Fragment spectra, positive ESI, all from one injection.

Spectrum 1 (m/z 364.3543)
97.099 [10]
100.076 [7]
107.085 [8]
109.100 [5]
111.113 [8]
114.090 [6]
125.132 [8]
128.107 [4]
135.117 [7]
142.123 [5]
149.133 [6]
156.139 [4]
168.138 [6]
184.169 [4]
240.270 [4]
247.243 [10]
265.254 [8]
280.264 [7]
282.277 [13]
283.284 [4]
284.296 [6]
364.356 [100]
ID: Fragments with one fitting formula: 149.133 C11H17+, 142.123 C8H16NO+, 135.117 C10H15+, 125.132 C9H17+. Observed at 503 s.

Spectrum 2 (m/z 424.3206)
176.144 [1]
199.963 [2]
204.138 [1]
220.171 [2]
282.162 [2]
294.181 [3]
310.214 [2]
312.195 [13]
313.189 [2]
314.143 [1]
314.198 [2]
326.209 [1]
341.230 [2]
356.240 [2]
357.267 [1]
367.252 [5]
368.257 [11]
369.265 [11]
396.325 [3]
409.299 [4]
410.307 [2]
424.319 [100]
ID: Best ion formula, uncertain: C28H42NO2+. Observed at 523 s.
Annotated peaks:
- 424.319 C28H42NO2+ precursor
- 410.307 C27H40NO2+
- 409.299 C27H39NO2+•
- 396.325 C27H42NO+
- 369.265 C24H35NO2+•
- 368.257 C24H34NO2+
- 367.252 C24H33NO2+•
- 357.267 C23H35NO2+•
- 326.209 C21H28NO2+
- 312.195 C20H26NO2+
- 282.162 C19H22O2+•
- 220.171 C14H22NO+
- 204.138 C13H18NO+
- 176.144 C12H18N+

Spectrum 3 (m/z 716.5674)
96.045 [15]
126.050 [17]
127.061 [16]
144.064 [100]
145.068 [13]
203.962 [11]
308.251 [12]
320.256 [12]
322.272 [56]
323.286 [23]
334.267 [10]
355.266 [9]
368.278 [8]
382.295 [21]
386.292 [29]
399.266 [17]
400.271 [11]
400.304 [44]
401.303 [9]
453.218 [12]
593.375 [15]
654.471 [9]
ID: Best ion formula, uncertain: C40H78NO9+. A better scan would help confirm this. Observed at 543 s.

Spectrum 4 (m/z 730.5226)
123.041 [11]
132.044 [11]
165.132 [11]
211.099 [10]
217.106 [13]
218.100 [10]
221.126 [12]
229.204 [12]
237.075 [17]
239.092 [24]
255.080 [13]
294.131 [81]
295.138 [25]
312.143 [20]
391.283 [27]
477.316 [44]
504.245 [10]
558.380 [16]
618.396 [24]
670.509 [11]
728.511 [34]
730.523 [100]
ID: Tentative formulas, best first: C41H73NNaO8+ (96% of fragment height). Observed at 559 s.

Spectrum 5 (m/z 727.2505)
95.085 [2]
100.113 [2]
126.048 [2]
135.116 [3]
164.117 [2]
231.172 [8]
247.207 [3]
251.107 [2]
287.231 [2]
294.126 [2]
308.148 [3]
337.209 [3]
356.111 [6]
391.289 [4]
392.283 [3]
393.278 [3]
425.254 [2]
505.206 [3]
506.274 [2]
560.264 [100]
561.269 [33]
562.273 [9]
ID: Tentative formulas, best first: C27H43N4O19+ (97% of fragment height). Observed at 561 s.

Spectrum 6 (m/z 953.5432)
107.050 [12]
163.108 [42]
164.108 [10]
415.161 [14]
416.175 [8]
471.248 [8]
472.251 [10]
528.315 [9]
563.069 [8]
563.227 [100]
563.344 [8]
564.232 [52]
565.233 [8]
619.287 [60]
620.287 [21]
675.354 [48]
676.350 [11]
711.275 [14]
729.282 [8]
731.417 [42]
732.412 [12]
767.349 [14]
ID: Fragments with one fitting formula: 164.108 C10H14NO+, 107.050 C7H7O+. Observed at 587 s.

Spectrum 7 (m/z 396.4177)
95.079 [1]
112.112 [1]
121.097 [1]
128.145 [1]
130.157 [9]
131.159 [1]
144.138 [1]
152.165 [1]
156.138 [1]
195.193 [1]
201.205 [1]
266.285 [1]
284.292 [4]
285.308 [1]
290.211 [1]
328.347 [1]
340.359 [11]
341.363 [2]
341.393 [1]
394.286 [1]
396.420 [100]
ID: Best ion formula, uncertain: C26H54NO+. A better scan would help confirm this. Observed at 589 s.

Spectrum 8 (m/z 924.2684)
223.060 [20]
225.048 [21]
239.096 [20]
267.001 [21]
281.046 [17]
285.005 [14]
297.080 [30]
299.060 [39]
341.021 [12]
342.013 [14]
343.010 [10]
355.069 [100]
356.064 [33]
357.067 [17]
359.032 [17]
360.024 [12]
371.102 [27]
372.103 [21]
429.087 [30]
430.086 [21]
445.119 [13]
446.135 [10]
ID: Reads as siloxane background ion. A better scan would help confirm this. Observed at 599 s.

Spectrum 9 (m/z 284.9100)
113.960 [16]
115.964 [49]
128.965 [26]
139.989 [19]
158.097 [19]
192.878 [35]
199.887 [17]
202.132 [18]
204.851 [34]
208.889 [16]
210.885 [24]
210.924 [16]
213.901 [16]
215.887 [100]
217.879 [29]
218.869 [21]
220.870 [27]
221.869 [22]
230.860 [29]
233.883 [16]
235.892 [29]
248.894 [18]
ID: Unknown. Observed at 602 s.

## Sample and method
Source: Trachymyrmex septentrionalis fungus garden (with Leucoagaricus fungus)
Instrument: maXis
Health: healthy
Method: UPLC C18 reversed phase, maXis Q-TOF, ESI positive
Material: fungus garden
Setting: North Carolina (colony collection site)
Latitude and longitude as deposited: 34.39 N, 79.00 W
Extract: dichloromethane-methanol 2:1
Dataset: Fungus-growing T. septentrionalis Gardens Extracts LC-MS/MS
Keywords: Trachymyrmex septentrionalis
